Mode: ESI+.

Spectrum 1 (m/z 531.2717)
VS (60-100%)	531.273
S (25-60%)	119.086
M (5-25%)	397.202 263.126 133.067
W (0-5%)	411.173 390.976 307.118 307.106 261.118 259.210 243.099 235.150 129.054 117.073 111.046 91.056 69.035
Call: Best ion formula, uncertain: C33H39O6+. This ion alone may not settle the call. Retention time: 3.6 min.
Peak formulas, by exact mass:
- 119.086 = C9H11+
- 235.150 = C18H19+
- 263.126 = C15H19O4+
- 307.118 = C16H19O6+
- 397.202 = C24H29O5+
- 531.273 = C33H39O6+ (precursor)

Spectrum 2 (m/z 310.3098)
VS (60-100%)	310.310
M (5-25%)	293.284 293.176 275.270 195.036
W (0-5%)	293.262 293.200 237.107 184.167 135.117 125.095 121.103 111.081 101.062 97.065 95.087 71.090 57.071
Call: Best ion formula, uncertain: C20H40NO+. A better scan would help confirm this. Retention time: 3.7 min.

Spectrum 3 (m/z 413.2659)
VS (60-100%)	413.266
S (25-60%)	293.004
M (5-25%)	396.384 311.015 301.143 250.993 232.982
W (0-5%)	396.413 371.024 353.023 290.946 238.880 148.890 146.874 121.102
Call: Best ion formula, uncertain: C24H38NaO4+. Retention time: 3.8 min.

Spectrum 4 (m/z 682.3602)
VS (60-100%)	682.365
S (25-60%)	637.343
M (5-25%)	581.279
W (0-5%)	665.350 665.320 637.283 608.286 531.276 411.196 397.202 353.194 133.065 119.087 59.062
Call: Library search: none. Ranked ion formulas (unconfirmed): C35H56NO10S+, score 0.11. Precursor loses CH3NO to 637.343. Small ions: 119.087 C9H11+. Retention time: 3.6 min.

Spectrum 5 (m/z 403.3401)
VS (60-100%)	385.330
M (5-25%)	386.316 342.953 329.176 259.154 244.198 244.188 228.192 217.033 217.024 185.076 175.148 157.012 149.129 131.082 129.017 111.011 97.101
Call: Ion C23H47O5+, likely [M+H]+ of C23H46O5; structure open. A better scan would help confirm this. Retention time: 3.6 min.
Peak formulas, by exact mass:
- 97.101 = C7H13+
- 175.148 = C13H19+
- 385.330 = C23H45O4+
Candidates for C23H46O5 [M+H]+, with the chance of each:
- [3-hydroxy-2,2-bis(hydroxymethyl)propyl] octadecanoate, CCCCCCCCCCCCCCCCCC(=O)OCC(CO)(CO)CO (31%)
- [2-hydroxy-3-(2-hydroxyethoxy)propyl] octadecanoate, CCCCCCCCCCCCCCCCCC(=O)OCC(O)COCCO (6%)
- CC(CCC(C(=O)OCC(CO)(CO)CO)C(C)CC(C)(C)C)CC(C)(C)C (6%)
- CC(C)CCCCCCCCCCCCCCC(=O)OCC(CO)(CO)CO (4%)
- something else (53%)

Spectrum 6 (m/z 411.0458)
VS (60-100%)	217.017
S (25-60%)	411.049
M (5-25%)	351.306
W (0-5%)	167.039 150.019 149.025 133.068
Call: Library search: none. Ranked ion formulas (unconfirmed): C16H15N2O9S+, score 0.15. Retention time: 3.3 min.

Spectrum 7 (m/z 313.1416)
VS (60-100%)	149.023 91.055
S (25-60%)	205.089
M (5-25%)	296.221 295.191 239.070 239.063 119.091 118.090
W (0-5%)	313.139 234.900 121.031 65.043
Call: [M+H]+ of C19H20O4; probably Benzyl butyl phthalate, CCCCOC(=O)c1ccccc1C(=O)OCc1ccccc1 or a near isomer. A better scan would help confirm this. Retention time: 3.5 min.
Peak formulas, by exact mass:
- 91.055 = C7H7+
- 149.023 = C8H5O3+
- 239.070 = C15H11O3+
Candidates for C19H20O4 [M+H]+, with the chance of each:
- Benzyl butyl phthalate, CCCCOC(=O)c1ccccc1C(=O)OCc1ccccc1 (83%)
- something else (17%)

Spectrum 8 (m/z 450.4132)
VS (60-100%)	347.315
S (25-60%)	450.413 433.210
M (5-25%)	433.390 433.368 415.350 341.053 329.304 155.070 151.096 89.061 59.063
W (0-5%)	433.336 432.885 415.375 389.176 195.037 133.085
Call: Ion C25H56NO5+, likely [M+NH4]+ of C25H52O5; structure open. Retention time: 3.9 min.
Peak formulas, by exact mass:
- 151.096 = C6H15O4+
- 347.315 = C20H43O4+
- 433.390 = C25H53O5+
- 450.413 = C25H56NO5+ (precursor)

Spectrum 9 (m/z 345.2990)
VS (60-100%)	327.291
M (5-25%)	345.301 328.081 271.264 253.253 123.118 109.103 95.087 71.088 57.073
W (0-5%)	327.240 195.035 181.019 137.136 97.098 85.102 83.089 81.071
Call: Tentatively the lipid MG 17:0 (C20H40O4, [M+H]+). Retention time: 3.2 min.
Peak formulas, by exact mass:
- 81.071 = C6H9+
- 95.087 = C7H11+
- 123.118 = C9H15+
- 253.253 = C17H33O+
- 271.264 = C17H35O2+
- 327.291 = C20H39O3+
- 345.301 = C20H41O4+ (precursor)

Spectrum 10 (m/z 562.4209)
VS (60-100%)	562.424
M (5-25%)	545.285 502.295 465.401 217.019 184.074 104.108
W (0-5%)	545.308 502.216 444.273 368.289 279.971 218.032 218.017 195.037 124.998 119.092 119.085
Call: Best ion formula, uncertain: C30H61NO6P+. Retention time: 3.4 min.

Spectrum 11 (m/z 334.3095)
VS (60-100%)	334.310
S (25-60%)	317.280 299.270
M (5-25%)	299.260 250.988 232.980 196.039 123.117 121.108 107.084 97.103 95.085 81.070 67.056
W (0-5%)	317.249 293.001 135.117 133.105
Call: Composition C22H40NO+; not identified further. A better scan would help confirm this. Retention time: 3.4 min.

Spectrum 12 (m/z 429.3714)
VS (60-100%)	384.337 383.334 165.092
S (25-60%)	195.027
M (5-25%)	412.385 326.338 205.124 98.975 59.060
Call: Best ion formula, uncertain: C29H49O2+. A better scan would help confirm this. Retention time: 3.8 min.
Peak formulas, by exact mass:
- 165.092 = C10H13O2+
- 205.124 = C13H17O2+
- 383.334 = C27H43O+

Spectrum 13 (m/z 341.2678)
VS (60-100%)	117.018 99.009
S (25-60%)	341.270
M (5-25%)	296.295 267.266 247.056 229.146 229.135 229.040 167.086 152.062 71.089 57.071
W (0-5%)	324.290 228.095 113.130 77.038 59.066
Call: Likely Bis(2-ethylhexyl), CCCCC(CC)COC(=O)C=CC(=O)OCC(CC)CCCC (C20H36O4, [M+H]+). Likely class: Fatty Acyls. Retention time: 3.6 min.
Peak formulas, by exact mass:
- 57.071 = C4H9+ (piece *CCCC)
- 77.038 = C6H5+
- 99.009 = C4H3O3+
- 117.018 = C4H5O4+
- 341.270 = C20H37O4+ (precursor)
Candidates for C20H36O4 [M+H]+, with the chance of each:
- Bis(2-ethylhexyl), CCCCC(CC)COC(=O)C=CC(=O)OCC(CC)CCCC (77%)
- something else (23%)

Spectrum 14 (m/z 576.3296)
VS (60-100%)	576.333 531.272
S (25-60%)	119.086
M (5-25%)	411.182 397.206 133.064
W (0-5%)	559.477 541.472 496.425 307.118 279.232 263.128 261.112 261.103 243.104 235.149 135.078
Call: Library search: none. Ranked ion formulas (unconfirmed): C35H46NO6+, score 0.19; C28H51NO9P+, score 0.17. Precursor loses C2H7N to 531.272. Small ions: 119.086 C9H11+. Retention time: 3.6 min.

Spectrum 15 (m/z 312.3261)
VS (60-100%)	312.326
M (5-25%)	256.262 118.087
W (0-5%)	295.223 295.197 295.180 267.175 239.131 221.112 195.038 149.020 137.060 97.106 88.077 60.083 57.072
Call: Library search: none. No confident formula. Small ions: 88.077 C4H10NO+. Retention time: 3.8 min.

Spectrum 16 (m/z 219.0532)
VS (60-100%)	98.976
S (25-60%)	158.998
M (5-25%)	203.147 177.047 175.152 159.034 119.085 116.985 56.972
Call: Reads as metal adduct ion. Retention time: 3.8 min.

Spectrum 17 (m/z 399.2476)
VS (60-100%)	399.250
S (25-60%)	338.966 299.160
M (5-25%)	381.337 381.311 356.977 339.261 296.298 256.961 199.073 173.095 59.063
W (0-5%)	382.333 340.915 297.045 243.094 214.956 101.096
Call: [M+H]+ of C18H39O7P; probably Tri(butoxyethyl)phosphate, CCCCOCCOP(=O)(OCCOCCCC)OCCOCCCC or a near isomer. Retention time: 3.7 min.

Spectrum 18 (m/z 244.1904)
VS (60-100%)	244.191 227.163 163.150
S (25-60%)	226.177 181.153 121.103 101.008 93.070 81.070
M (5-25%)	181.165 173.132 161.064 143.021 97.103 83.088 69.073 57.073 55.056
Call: Composition C13H26NO3+; not identified further. A better scan would help confirm this. Retention time: 3.4 min.

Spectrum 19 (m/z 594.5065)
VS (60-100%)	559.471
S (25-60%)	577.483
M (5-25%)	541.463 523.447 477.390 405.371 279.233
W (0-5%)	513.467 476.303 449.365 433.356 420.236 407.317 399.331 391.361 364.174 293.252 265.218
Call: Ion C36H68NO5+, likely [M+NH4]+ of C36H64O5; structure open. Retention time: 3.3 min.
Peak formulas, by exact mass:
- 279.233 = C18H31O2+
- 405.371 = C27H49O2+
- 541.463 = C36H61O3+
- 559.471 = C36H63O4+
- 577.483 = C36H65O5+

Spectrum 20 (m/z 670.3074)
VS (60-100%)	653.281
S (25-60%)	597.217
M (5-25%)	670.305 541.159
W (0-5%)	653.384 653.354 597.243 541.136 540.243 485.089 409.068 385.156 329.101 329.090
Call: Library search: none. Ranked ion formulas (unconfirmed): C32H48NO14+, score 0.14; C38H44N3O8+, score 0.09. Retention time: 3.8 min.

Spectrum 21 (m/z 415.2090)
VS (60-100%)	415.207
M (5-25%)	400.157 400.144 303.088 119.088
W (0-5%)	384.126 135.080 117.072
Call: Best ion formula, uncertain: C22H32NaO6+. A better scan would help confirm this. Retention time: 3.3 min.

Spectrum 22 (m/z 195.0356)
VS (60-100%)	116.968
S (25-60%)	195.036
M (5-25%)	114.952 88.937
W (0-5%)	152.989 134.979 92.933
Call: Reads as inorganic or metal-containing ion. Retention time: 3.6 min.

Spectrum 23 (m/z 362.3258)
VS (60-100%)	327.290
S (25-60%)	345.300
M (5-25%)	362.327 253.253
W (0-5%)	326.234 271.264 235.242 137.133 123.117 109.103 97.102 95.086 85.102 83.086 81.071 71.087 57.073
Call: Probably MG 17:0, C20H40O4, as [M+NH4]+. Retention time: 3.2 min.
Peak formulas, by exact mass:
- 253.253 = C17H33O+
- 271.264 = C17H35O2+
- 327.290 = C20H39O3+
- 345.300 = C20H41O4+
- 362.327 = C20H44NO4+ (precursor)

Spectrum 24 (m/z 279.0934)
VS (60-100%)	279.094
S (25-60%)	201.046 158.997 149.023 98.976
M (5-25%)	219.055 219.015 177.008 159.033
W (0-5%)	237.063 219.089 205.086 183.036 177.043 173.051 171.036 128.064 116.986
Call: Composition C18H16OP+; not identified further. Some main peaks are unassigned, so the spectrum may be mixed. Retention time: 3.4 min.

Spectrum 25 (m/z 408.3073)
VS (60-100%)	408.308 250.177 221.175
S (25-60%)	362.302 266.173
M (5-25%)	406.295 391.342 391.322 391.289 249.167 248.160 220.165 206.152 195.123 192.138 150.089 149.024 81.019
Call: Composition C24H42NO4+; not identified further. A better scan would help confirm this. Retention time: 3.2 min.

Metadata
Source: Homo sapiens
This injection: treatment: aromatase inhibitor therapy; method: positive mode; time: 3 months; material: serum; clinical group: stopped therapy within 6 months due to arthralgia
Project: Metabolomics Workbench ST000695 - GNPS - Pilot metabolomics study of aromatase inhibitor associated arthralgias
